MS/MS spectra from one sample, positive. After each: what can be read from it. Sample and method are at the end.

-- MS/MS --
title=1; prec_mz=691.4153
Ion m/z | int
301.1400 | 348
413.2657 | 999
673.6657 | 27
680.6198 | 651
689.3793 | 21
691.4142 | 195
Ion formula probably C40H60NaO8+. Eluted at 551 s.
Fragment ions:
301.1400 = C16H22NaO4+
691.4142 = C40H60NaO8+ (precursor)

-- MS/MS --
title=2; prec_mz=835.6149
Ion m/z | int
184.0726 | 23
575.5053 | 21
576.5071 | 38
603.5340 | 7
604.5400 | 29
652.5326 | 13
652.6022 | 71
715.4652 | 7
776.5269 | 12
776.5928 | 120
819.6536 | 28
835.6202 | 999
Ion formula probably C51H88KO6+. This ion alone may not settle the call. Eluted at 571 s.
Fragment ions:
184.0726 = C9H12O4+•
575.5053 = C37H67O4+
576.5071 = C37H68O4+•
603.5340 = C39H71O4+
604.5400 = C39H72O4+•
652.5326 = C45H73K+•
835.6202 = C51H88KO6+ (precursor)

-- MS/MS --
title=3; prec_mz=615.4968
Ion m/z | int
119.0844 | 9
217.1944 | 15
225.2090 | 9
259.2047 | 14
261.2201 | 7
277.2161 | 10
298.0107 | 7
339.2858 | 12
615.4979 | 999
Ion formula probably C39H67O5+. Eluted at 574 s.
Fragment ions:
119.0844 = C9H11+
217.1944 = C16H25+
259.2047 = C18H27O+
261.2201 = C18H29O+
277.2161 = C18H29O2+
615.4979 = C39H67O5+ (precursor)

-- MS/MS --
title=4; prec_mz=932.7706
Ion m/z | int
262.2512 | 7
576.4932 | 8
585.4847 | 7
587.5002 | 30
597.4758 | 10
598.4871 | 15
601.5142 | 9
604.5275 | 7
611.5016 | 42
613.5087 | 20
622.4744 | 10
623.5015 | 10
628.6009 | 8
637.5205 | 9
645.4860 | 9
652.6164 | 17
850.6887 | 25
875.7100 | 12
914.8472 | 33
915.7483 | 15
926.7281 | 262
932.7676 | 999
Ion formula probably C60H102NO6+. Eluted at 604 s.

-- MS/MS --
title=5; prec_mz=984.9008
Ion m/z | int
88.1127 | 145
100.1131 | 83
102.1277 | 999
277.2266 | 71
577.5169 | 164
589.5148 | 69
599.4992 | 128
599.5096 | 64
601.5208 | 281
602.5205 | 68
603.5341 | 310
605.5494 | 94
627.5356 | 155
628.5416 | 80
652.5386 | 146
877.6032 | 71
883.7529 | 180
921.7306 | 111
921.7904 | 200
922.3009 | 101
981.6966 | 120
Ion formula probably C63H118NO6+. Eluted at 629 s.
Fragment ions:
577.5169 = C37H69O4+
589.5148 = C38H69O4+
599.4992 = C39H67O4+
601.5208 = C39H69O4+
603.5341 = C39H71O4+
605.5494 = C39H73O4+
627.5356 = C41H71O4+

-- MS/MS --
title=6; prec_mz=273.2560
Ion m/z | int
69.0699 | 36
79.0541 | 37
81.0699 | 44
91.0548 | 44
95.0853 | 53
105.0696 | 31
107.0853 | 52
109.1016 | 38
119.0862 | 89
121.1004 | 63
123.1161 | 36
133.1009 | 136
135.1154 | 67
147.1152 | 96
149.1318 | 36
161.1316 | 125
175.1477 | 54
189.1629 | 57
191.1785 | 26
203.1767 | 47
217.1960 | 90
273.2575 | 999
Ion formula probably C20H33+. Eluted at 656 s.
Fragment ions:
69.0699 = C5H9+
79.0541 = C6H7+ (loss of C14H26)
81.0699 = C6H9+ (loss of C14H24)
91.0548 = C7H7+ (loss of C13H26)
95.0853 = C7H11+ (loss of C13H22)
105.0696 = C8H9+ (loss of C12H24)
107.0853 = C8H11+ (loss of C12H22)
109.1016 = C8H13+ (loss of C12H20)
119.0862 = C9H11+ (loss of C11H22)
121.1004 = C9H13+ (loss of C11H20)
123.1161 = C9H15+ (loss of C11H18)
133.1009 = C10H13+ (loss of C10H20)
135.1154 = C10H15+ (loss of C10H18)
149.1318 = C11H17+ (loss of C9H16)
161.1316 = C12H17+ (loss of C8H16)
175.1477 = C13H19+ (loss of C7H14)
189.1629 = C14H21+ (loss of C6H12)
191.1785 = C14H23+ (loss of C6H10)
217.1960 = C16H25+ (loss of C4H8)
273.2575 = C20H33+ (precursor)

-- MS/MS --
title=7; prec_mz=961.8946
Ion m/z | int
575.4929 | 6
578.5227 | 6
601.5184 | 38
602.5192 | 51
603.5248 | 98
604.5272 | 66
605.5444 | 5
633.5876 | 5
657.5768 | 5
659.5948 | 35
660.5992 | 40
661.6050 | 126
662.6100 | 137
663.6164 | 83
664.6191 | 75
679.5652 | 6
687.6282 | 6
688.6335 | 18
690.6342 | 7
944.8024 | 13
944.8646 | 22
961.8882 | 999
Ion formula probably C61H118NO6+. Class: Glycerolipids. What was isolated is the M+1 isotope of that ion. Eluted at 667 s.

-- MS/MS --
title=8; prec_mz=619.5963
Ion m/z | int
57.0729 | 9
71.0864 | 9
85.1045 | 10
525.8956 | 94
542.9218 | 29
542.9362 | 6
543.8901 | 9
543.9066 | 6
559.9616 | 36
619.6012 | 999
Reads as inorganic or metal-containing ion. Eluted at 687 s.

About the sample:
Source: Homo sapiens
Preparation in this study: Serum lipid extraction.
Study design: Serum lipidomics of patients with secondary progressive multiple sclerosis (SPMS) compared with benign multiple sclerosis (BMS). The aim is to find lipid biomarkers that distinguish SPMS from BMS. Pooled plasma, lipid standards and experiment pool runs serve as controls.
Method: LC-QTOF positive mode
Material: serum
Clinical group: benign multiple sclerosis
Study: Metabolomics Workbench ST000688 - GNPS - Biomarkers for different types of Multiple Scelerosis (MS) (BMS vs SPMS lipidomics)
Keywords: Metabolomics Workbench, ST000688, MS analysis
